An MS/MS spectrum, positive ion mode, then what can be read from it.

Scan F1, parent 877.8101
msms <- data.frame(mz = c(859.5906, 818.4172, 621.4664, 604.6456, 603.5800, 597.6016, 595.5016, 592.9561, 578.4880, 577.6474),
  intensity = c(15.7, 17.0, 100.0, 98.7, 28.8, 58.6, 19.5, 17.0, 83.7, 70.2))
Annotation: Best ion formula, uncertain: C55H106NO6+. The selected precursor is its M+1 isotope peak. (p = 0.70). Elutes at 1802 s.

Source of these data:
Species: Mus musculus
MS platform: LTQ-FT Thermo Scientific
Sample: treatment: fed normal chow diet; material: hepatocyte lipid droplets; method: phospholipid positive mode LC-MS, FT-ICR; genotype: wild type
Title: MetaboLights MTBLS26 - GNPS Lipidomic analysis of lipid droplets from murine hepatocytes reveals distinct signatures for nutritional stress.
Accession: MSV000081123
